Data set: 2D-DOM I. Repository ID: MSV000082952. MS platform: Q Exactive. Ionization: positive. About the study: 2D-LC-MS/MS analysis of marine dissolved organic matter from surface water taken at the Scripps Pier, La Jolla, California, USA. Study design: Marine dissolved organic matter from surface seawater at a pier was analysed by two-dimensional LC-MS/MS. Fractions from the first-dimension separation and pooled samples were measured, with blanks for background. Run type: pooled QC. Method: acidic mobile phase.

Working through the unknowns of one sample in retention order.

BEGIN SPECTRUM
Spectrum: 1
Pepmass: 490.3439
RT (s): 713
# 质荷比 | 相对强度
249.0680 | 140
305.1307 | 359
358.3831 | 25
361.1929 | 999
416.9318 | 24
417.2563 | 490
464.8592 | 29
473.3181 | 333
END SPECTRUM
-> Best ion formula, uncertain: C29H49NO3P+. Class: Benzene and substituted derivatives.
Annotated peaks: 249.0680 C13H14O3P+; 305.1307 C17H22O3P+; 361.1929 C21H30O3P+; 417.2563 C25H38O3P+; 473.3181 C29H46O3P+
Structure candidates for C29H45O3P [M+NH4]+, most likely first: 0.30 bis(2,4-ditert-butylphenyl) methyl phosphite, COP(Oc1ccc(C(C)(C)C)cc1C(C)(C)C)Oc1ccc(C(C)(C)C)cc1C(C)(C)C; 0.11 CC(C)(C)c1ccc(OP(C)(=O)Oc2ccc(C(C)(C)C)cc2C(C)(C)C)c(C(C)(C)C)c1; 0.59 other

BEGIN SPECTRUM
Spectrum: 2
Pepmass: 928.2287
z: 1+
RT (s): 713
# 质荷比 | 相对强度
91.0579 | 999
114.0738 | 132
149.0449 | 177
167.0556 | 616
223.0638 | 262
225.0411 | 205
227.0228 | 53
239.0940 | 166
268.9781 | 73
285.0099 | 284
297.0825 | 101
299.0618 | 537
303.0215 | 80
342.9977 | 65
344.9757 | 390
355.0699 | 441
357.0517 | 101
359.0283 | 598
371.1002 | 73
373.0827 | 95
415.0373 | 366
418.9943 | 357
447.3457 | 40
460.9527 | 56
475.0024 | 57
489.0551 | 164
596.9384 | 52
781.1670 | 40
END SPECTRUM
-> Reads as siloxane background ion.

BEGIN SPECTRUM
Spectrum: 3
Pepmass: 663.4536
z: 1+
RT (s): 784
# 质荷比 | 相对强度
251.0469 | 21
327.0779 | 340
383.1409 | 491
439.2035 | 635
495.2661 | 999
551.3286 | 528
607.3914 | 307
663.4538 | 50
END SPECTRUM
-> [M+H]+ of C42H63O4P; probably Tris(2,4-di-tert-butylphenyl)phosphate, CC(C)(C)c1ccc(OP(=O)(Oc2ccc(C(C)(C)C)cc2C(C)(C)C)Oc2ccc(C(C)(C)C)cc2C(C)(C)C)c(C(C)(C)C)c1 or a near isomer. Class: Organic phosphoric acids and derivatives.
Annotated peaks: 383.1409 C22H24O4P+; 439.2035 C26H32O4P+; 495.2661 C30H40O4P+; 551.3286 C34H48O4P+; 607.3914 C38H56O4P+; 663.4538 C42H64O4P+ precursor
Structure candidates for C42H63O4P [M+H]+, most likely first: 0.38 Tris(2,4-di-tert-butylphenyl)phosphate, CC(C)(C)c1ccc(OP(=O)(Oc2ccc(C(C)(C)C)cc2C(C)(C)C)Oc2ccc(C(C)(C)C)cc2C(C)(C)C)c(C(C)(C)C)c1; 0.04 tris(3,5-ditert-butylphenyl) phosphate, CC(C)(C)c1cc(OP(=O)(Oc2cc(C(C)(C)C)cc(C(C)(C)C)c2)Oc2cc(C(C)(C)C)cc(C(C)(C)C)c2)cc(C(C)(C)C)c1; 0.58 other

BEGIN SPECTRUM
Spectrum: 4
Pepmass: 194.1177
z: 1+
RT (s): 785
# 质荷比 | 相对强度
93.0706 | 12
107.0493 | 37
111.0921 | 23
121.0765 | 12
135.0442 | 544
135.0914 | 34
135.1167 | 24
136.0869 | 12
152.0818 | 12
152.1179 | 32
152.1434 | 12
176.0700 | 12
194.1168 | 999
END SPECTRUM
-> The ion is C11H16NO2+. This scan alone may not settle the call.
Annotated peaks: 107.0493 C7H7O+; 135.0442 C8H7O2+; 135.1167 C10H15+; 194.1168 C11H16NO2+ precursor
Structure candidates for C11H16NO2 [M]+, most likely first: 0.33 (4-carboxyphenyl)methyl-trimethylazanium, C[N+](C)(C)Cc1ccc(C(=O)O)cc1; 0.67 other

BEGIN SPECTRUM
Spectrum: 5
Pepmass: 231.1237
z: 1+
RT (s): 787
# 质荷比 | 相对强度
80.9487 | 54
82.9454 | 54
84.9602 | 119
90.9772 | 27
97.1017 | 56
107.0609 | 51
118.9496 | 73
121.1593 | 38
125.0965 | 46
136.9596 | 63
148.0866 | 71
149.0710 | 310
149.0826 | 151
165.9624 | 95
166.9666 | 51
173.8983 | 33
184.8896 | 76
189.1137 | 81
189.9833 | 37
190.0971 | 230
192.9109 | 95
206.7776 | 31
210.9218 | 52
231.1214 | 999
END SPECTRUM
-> Neutral losses: C2H2O to 189.1137. Small ions: 149.0826 C7H9N4+, 149.0710 C8H9N2O+, 125.0965 C8H13O+, 107.0609 C6H7N2+, 97.1017 C7H13+. No formula scored well. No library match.
